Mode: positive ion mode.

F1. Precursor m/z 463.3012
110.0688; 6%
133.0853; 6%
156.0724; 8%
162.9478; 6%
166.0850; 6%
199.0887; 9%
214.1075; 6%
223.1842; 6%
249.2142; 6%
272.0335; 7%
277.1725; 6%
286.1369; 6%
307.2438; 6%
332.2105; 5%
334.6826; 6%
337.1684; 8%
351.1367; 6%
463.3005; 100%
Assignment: Tentative composition C25H44NaO6+. This ion alone may not settle the call. Retention time: 7.2 min.

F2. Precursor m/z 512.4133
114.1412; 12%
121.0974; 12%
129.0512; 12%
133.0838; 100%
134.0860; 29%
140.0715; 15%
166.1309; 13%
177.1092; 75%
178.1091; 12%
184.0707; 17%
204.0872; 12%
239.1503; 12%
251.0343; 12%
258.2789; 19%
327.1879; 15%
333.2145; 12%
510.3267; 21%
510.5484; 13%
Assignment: Tentative composition C26H58NO8+. Some main peaks are unassigned, so the spectrum may be mixed. Retention time: 7.3 min.

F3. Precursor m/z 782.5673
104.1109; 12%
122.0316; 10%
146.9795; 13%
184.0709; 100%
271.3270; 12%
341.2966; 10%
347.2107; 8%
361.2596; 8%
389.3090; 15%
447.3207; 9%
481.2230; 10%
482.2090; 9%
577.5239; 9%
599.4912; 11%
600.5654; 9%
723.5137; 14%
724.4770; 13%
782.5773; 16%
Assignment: Tentative composition C44H81NO8P+. Retention time: 7.3 min.

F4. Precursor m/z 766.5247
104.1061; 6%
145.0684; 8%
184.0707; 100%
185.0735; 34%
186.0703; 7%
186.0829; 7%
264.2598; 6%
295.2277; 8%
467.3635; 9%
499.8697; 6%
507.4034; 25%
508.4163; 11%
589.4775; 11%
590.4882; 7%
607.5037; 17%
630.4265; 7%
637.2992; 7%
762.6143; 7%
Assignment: By mass alone: 104.1061 C5H14NO+. Retention time: 7.6 min.

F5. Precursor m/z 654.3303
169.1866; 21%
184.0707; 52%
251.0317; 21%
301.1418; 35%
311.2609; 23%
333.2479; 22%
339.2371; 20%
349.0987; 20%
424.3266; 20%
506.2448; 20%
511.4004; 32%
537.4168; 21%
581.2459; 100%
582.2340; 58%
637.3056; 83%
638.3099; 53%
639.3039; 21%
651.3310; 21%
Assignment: Tentative composition C33H54NO8P2+. The call may need more than this one scan. Retention time: 7.7 min.

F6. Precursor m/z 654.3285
125.0916; 13%
138.0554; 15%
144.0615; 23%
172.1076; 15%
184.0709; 23%
186.0799; 13%
219.1690; 15%
264.2619; 14%
313.2064; 14%
370.2576; 14% C20H36NO5+
511.4039; 48%
525.1688; 16%
581.2336; 18%
581.2433; 26% C29H43O8P2+
582.2408; 27%
637.3026; 100% C33H51O8P2+
638.2999; 17% C32H50NO8P2+
650.9133; 14%
Assignment: Tentative composition C33H54NO8P2+. The call may need more than this one scan. Retention time: 7.7 min.
Ranked candidates for C33H50O8P2 [M+NH4]+: CC(C)(C)c1ccc(OP2(=O)OCC3(CO2)COP(=O)(Oc2ccc(C(C)(C)C)cc2C(C)(C)C)OC3)c(C(C)(C)C)c1, p=34%; other, p=66%

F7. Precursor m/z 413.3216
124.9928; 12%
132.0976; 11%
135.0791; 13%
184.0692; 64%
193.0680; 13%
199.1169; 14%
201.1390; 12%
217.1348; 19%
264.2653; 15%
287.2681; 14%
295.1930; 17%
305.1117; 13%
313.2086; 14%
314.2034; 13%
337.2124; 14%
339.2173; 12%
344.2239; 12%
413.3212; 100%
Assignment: No annotation. Retention time: 7.9 min.

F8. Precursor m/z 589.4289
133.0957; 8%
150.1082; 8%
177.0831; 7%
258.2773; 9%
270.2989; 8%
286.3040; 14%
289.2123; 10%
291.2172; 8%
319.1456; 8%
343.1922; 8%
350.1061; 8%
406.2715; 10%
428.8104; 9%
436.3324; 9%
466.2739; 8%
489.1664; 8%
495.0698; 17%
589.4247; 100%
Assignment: Tentative composition C30H62NaO9+. This ion alone may not settle the call. Retention time: 7.9 min.

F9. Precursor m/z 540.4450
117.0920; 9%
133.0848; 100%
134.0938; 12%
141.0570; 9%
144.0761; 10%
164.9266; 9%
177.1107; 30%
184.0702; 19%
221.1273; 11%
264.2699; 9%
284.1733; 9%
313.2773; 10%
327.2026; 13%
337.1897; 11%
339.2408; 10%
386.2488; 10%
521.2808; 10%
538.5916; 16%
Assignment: Tentative composition C28H62NO8+. A better scan would help confirm this. Retention time: 8.0 min.
Ranked candidates for C28H58O8 [M+NH4]+: CCCCCCCCCCCCCCOCCOCCOCCOCCOCCOCCOCCO, p=27%; CCCCCCCOCCOCCOCCOCCOCCOCCOCCOCCCCCCC, p=3%; CCCCCCCCOCCOCCOCCOCCOCCOCCOCCOCCCCCC, p=3%; CCCCCCCCCCOCCOCCOCCOCCOCCOCCOCCOCCCC, p=3%; other, p=64%

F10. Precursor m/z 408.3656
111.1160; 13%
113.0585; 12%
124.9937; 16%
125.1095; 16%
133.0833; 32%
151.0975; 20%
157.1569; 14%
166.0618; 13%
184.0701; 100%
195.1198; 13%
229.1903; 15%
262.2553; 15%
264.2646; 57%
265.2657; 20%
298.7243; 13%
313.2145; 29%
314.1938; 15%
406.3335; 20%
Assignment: By mass alone: 111.1160 C8H15+. Retention time: 8.1 min.

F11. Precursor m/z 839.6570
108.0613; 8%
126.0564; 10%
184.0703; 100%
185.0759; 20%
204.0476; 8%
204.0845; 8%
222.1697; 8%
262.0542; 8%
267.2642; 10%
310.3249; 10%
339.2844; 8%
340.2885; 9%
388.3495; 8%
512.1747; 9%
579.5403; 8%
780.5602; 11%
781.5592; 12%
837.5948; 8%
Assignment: Tentative composition C48H92N2O7P+. A better scan would help confirm this. Retention time: 8.6 min.

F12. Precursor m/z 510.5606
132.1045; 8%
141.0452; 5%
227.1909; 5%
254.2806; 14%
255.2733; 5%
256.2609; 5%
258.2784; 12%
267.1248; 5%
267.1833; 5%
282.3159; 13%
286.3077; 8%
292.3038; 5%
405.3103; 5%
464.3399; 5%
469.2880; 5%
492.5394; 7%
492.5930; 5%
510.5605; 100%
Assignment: Tentative composition C34H72NO+. A better scan would help confirm this. Retention time: 8.9 min.

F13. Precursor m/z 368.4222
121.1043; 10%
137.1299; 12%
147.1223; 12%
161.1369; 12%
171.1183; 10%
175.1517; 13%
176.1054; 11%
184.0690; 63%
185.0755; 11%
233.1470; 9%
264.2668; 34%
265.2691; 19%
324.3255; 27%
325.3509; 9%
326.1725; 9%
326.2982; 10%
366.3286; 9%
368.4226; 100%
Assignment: Tentative composition C25H54N+. Some main peaks are unassigned, so the spectrum may be mixed. Retention time: 9.0 min.

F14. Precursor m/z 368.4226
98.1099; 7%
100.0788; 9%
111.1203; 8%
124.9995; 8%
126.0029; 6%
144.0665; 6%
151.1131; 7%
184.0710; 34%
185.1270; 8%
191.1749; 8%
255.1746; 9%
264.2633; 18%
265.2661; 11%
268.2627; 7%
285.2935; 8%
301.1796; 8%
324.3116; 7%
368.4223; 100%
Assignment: No confident match or formula. Retention time: 9.0 min.

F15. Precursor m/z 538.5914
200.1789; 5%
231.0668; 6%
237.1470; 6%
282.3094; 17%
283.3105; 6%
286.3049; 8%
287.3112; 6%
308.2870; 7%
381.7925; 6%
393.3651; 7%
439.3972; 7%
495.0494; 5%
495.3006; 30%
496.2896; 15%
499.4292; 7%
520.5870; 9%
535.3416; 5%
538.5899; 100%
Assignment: Tentative composition C36H76NO+. A better scan would help confirm this. Retention time: 9.2 min.

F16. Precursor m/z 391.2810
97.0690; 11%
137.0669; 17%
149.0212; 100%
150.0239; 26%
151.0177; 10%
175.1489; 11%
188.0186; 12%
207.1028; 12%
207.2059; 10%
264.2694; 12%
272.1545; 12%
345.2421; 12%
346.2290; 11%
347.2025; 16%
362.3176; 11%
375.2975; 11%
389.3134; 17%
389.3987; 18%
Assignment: Likely formula C24H38O4 ([M+H]+, ion C24H39O4+). Some main peaks are unassigned, so the spectrum may be mixed. Retention time: 9.3 min.

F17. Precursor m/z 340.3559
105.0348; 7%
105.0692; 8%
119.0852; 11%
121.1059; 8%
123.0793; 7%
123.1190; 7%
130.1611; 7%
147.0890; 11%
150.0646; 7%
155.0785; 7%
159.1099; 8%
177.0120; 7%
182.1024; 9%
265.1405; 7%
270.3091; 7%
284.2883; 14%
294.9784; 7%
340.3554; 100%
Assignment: Tentative composition C22H46NO+. A better scan would help confirm this. Retention time: 9.7 min.

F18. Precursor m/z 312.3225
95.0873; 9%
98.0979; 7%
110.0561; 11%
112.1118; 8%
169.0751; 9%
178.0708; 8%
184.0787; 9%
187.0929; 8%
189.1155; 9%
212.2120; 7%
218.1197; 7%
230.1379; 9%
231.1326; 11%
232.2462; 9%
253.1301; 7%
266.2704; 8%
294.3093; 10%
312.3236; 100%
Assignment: Tentative composition C20H42NO+. A better scan would help confirm this. Retention time: 10.0 min.

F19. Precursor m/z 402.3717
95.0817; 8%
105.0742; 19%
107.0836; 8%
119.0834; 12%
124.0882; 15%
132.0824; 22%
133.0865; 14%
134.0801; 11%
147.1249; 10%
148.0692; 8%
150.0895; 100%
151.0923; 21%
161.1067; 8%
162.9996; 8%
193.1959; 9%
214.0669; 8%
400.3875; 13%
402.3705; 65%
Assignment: Tentative composition C27H48NO+. A better scan would help confirm this. Some main peaks are unassigned, so the spectrum may be mixed. Retention time: 10.2 min.

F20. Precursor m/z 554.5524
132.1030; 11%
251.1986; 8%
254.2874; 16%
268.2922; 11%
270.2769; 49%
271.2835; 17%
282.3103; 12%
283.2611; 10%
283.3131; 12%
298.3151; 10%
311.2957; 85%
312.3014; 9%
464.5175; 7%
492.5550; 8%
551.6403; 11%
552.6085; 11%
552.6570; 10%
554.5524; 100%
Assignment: Unknown. Retention time: 10.4 min.

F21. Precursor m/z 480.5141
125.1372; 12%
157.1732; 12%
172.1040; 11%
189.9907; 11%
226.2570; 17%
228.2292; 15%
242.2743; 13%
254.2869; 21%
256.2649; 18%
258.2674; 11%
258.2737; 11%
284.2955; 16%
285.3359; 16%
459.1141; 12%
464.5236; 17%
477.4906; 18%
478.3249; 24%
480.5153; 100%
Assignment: Tentative composition C32H66NO+. A better scan would help confirm this. Some main peaks are unassigned, so the spectrum may be mixed. Retention time: 10.4 min.

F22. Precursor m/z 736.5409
97.1023; 11%
104.1077; 12% C5H14NO+
138.0532; 12%
139.1133; 13%
184.0712; 100%
185.0705; 13%
227.2084; 14%
273.2577; 13% C20H33+
292.2998; 11% C20H38N+
531.4461; 12%
607.4064; 18%
613.5242; 12%
664.4525; 16% C34H67NO9P+
673.5849; 12%
732.5540; 12%
733.5649; 32%
734.5888; 22%
734.7332; 12%
Assignment: Tentatively the lipid PS O-33:0 (C39H78NO9P, [M+H]+). A better scan would help confirm this. Retention time: 11.5 min.

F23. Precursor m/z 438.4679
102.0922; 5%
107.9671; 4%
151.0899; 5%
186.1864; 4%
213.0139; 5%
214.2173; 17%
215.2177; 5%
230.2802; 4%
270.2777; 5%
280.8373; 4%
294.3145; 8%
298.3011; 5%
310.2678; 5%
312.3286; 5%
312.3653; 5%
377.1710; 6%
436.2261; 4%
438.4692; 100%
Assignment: No annotation. Retention time: 11.8 min.

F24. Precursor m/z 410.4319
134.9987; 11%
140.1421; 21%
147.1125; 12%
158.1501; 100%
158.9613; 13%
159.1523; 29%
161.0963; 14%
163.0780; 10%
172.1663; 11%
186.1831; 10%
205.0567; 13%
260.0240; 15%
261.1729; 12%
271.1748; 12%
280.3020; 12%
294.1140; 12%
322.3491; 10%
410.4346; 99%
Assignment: Tentative composition C27H56NO+. A better scan would help confirm this. Some main peaks are unassigned, so the spectrum may be mixed. Retention time: 11.9 min.

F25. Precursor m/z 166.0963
97.0735; 6%
103.0525; 7%
107.0608; 13% C6H7N2+
108.0604; 6%
120.0767; 6%
121.0830; 6%
122.0694; 5%
122.0869; 5%
123.0819; 6%
124.0860; 100% C6H10N3+
125.0880; 13%
125.8964; 5%
125.9254; 6%
134.0726; 5%
136.0909; 8%
137.1096; 7%
149.0802; 7%
151.1069; 6%
Assignment: Likely formula C8H11N3O ([M+H]+, ion C8H12N3O+). A better scan would help confirm this. Retention time: 12.1 min.

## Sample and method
Organism listed for the study: Homo sapiens
Acquired on: maXis
Run details: dose: pH 5
Title: WinCF pH Experiment Dec 2015
Keywords: Cystic Fibrosis
